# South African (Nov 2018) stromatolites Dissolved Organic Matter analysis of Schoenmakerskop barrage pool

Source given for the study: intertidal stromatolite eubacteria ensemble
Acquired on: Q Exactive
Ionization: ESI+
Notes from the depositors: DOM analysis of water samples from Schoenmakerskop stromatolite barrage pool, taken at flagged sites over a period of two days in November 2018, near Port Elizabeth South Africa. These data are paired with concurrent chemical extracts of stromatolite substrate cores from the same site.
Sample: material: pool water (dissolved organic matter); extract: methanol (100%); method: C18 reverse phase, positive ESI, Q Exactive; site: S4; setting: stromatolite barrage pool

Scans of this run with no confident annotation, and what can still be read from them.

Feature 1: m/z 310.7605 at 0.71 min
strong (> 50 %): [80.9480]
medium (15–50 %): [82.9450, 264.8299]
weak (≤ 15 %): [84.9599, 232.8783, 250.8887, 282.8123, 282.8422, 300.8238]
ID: Reads as inorganic or metal-containing ion. Confidence 0.80.

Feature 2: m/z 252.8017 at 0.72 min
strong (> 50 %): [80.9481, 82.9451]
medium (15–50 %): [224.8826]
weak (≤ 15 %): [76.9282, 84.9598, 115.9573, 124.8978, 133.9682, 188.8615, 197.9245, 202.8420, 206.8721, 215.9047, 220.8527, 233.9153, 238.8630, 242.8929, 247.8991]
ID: Reads as inorganic or metal-containing ion. Confidence 0.80.

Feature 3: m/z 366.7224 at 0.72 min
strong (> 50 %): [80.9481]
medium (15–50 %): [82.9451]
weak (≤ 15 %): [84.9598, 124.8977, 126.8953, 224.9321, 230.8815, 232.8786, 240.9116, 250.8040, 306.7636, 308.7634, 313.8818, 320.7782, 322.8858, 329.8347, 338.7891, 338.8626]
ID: Reads as inorganic or metal-containing ion. Confidence 0.80.

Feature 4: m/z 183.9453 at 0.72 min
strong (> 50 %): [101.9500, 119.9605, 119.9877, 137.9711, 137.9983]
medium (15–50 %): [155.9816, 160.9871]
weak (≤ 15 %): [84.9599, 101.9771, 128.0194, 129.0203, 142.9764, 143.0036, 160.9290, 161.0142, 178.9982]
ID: Reads as inorganic or metal-containing ion. Confidence 0.80.

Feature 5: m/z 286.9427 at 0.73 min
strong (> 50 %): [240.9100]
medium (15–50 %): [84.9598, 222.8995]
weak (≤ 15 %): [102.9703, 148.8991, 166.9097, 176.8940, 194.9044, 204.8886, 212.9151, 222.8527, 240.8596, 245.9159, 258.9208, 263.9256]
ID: Reads as inorganic or metal-containing ion. Confidence 0.80.

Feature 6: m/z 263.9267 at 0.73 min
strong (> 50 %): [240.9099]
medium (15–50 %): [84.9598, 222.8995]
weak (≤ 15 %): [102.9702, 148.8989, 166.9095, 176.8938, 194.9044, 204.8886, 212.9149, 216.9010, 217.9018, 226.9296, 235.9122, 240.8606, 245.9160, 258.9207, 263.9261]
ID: Reads as inorganic or metal-containing ion. Confidence 0.80.

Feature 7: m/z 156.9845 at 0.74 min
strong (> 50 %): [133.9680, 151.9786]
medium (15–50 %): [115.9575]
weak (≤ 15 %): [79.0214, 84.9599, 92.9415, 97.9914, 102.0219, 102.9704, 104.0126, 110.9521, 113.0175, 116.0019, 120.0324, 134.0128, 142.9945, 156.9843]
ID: Reads as inorganic or metal-containing ion. Confidence 0.80.

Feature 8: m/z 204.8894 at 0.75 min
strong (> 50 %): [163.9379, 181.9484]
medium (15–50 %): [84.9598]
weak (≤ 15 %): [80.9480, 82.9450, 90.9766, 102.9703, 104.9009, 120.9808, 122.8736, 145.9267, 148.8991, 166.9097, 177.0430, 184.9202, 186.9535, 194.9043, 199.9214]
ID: Reads as inorganic or metal-containing ion. Confidence 0.80.

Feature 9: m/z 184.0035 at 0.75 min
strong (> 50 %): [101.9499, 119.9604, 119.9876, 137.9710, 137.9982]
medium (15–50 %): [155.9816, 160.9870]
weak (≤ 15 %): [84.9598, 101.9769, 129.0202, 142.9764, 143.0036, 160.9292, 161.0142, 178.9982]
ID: Reads as inorganic or metal-containing ion. Confidence 0.80.

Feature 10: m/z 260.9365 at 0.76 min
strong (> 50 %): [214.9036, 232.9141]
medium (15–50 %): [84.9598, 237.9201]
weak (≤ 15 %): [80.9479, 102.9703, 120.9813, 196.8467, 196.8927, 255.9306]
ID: Reads as inorganic or metal-containing ion. Confidence 0.80.

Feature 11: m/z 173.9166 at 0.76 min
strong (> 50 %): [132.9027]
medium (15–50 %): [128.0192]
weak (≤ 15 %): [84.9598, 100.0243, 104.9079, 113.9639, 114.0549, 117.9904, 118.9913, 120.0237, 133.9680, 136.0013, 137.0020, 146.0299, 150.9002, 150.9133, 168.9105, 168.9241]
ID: Reads as inorganic or metal-containing ion. Confidence 0.80.

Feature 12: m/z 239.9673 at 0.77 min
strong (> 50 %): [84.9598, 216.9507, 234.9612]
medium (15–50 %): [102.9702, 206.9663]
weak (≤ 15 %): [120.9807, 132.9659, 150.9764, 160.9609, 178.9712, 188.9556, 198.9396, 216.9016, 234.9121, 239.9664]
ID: Reads as inorganic or metal-containing ion. Confidence 0.80.

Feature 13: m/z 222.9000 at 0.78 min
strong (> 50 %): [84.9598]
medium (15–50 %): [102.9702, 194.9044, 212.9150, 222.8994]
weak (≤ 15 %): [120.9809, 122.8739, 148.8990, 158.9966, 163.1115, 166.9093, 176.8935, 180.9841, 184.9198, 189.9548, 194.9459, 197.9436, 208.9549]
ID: Reads as inorganic or metal-containing ion. Confidence 0.80.

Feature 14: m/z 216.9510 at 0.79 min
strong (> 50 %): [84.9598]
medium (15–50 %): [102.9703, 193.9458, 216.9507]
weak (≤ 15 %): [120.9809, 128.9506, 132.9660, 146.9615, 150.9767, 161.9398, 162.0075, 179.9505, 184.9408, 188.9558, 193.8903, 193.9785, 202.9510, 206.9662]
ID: Reads as inorganic or metal-containing ion. Confidence 0.80.

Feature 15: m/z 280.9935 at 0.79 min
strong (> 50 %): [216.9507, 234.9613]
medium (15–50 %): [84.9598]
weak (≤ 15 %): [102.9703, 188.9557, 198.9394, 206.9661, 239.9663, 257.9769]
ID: Reads as inorganic or metal-containing ion. Confidence 0.80.

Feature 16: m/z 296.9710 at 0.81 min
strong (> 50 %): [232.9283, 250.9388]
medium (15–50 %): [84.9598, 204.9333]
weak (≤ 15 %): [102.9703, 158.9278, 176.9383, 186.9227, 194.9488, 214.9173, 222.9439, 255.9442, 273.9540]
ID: Reads as inorganic or metal-containing ion. Confidence 0.80.

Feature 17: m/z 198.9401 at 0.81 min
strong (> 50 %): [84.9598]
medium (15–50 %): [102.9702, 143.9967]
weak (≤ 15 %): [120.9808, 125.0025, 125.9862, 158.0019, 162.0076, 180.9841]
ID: Reads as inorganic or metal-containing ion. Confidence 0.80.

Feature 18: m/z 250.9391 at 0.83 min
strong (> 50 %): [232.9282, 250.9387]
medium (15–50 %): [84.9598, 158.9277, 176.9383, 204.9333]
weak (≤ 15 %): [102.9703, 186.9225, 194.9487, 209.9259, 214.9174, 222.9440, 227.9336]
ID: Reads as inorganic or metal-containing ion. Confidence 0.80.

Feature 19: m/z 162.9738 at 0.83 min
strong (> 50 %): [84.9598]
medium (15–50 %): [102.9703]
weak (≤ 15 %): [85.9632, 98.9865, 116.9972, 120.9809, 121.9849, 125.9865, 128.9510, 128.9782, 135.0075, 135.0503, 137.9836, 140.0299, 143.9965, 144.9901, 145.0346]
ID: Reads as inorganic or metal-containing ion. Confidence 0.80.

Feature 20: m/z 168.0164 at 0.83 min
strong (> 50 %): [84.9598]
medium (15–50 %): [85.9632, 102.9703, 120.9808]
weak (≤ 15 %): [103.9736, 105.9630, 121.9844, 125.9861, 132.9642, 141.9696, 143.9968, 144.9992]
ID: Reads as inorganic or metal-containing ion. Confidence 0.80.

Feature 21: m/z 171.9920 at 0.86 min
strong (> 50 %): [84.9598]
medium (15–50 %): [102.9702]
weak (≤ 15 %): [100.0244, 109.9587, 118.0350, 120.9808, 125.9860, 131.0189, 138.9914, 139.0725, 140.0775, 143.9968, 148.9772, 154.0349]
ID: Reads as inorganic or metal-containing ion. Confidence 0.80.

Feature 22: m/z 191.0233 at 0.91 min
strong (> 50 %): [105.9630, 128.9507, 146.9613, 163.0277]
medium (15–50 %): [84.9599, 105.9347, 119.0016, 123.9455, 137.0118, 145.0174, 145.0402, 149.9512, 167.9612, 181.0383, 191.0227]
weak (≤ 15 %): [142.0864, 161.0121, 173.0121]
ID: Neutral losses: H2O to 173.0121, CO to 163.0277, CH2O to 161.0121, CH2O2 to 145.0174.

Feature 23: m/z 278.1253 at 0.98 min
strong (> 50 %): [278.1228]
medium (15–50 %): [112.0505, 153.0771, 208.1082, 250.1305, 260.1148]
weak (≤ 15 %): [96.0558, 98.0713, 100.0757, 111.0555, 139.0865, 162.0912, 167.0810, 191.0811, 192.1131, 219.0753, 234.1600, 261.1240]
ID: Neutral losses: H2O to 260.1148, CO to 250.1305. Formula candidates: C12H16N5O3+ (score 0.78, explains 87%). The first would be C12H15N5O3 as [M+H]+. If C12H16N5O3+: fragment formulas: 260.1148 C12H14N5O2+, 250.1305 C11H16N5O2+, 208.1082 C10H14N3O2+, 192.1131 C10H14N3O+, 191.0811 C10H11N2O2+, 167.0810 C8H11N2O2+, 162.0912 C10H12NO+, 153.0771 C6H9N4O+, 139.0865 C7H11N2O+, 112.0505 C4H6N3O+, 111.0555 C5H7N2O+, 100.0757 C5H10NO+, 98.0713 C4H8N3+, 96.0558 C4H6N3+.

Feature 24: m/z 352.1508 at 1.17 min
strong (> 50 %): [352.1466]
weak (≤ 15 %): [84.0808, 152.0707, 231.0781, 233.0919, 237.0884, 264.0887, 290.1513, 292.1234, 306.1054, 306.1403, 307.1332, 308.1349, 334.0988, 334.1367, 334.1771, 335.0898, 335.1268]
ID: By mass alone: 152.0707 C8H10NO2+, 84.0808 C5H10N+. Commonly read as 84.0808 (lysine or pipecolate immonium), though other structures fit.

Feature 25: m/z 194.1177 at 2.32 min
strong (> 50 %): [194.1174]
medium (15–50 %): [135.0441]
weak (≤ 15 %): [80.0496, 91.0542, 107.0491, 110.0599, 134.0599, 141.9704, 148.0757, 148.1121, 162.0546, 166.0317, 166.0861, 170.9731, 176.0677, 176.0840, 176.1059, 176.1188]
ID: Ion C11H16NO2+, likely [M+H]+ of C11H15NO2; structure open. Confidence 0.83.
Peaks:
  80.0496 = C5H6N+
  107.0491 = C7H7O+ (C4H9NO lost)
  135.0441 = C8H7O2+ (C3H9N lost)
  148.0757 = C9H10NO+ (C2H6O lost)
  148.1121 = C10H14N+ (CH2O2 lost)
  166.0861 = C9H12NO2+ (C2H4 lost)
  194.1174 = C11H16NO2+ (precursor)
Candidates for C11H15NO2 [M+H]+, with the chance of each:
  0.07 2-phenyl-2-(propylamino)acetic acid, CCCNC(C(=O)O)c1ccccc1
  0.07 2-phenyl-2-(trimethylazaniumyl)acetate, C[N+](C)(C)C(C(=O)[O-])c1ccccc1
  0.86 other
